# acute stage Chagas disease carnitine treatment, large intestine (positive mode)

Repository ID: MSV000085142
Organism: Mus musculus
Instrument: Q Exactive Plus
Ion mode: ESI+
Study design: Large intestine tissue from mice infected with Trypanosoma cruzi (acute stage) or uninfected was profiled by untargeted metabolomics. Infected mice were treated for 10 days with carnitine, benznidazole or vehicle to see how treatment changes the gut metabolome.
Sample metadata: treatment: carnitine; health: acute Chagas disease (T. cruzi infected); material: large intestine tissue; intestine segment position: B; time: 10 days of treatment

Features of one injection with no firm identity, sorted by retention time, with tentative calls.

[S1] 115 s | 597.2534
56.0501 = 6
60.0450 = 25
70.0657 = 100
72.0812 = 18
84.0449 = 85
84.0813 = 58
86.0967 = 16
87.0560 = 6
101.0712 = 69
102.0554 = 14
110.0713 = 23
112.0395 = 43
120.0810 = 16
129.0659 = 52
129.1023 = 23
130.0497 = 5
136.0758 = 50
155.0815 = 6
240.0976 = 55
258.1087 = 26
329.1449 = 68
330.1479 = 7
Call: By mass alone: 129.0659 C5H9N2O2+, 101.0712 C4H9N2O+, 84.0813 C5H10N+, 84.0449 C4H6NO+, 70.0657 C4H8N+. Commonly read as 84.0813 (lysine or pipecolate immonium), 84.0449 (glutamate or glutamine fragment), 70.0657 (proline immonium), though other structures fit.

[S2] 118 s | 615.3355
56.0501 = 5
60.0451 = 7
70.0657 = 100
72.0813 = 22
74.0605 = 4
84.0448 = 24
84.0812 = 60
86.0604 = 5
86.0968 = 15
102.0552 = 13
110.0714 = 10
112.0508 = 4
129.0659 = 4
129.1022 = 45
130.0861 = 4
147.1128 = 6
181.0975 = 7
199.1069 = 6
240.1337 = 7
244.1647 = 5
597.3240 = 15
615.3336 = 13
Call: Mass differences fit H2O to 597.3240. By mass alone: 86.0968 C5H12N+, 84.0812 C5H10N+, 84.0448 C4H6NO+, 72.0813 C4H10N+, 70.0657 C4H8N+. Commonly read as 84.0812 (lysine or pipecolate immonium), 84.0448 (glutamate or glutamine fragment), 70.0657 (proline immonium), though other structures fit. Formula candidates: C27H47N6O10+ (100% of fragment height).

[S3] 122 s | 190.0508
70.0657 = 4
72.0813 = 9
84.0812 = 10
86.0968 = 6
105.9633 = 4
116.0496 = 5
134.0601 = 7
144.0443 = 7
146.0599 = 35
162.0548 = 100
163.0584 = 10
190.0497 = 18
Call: Main product ions: 162.0548 C9H8NO2+, 146.0599 C9H8NO+. Likely Kynurenic acid, O=C(O)c1cc(=O)c2ccccc2[nH]1 (C10H7NO3, [M+H]+).
Ranked candidates for C10H7NO3 [M+H]+: Kynurenic acid, O=C(O)c1cc(=O)c2ccccc2[nH]1 0.72; none of these 0.28
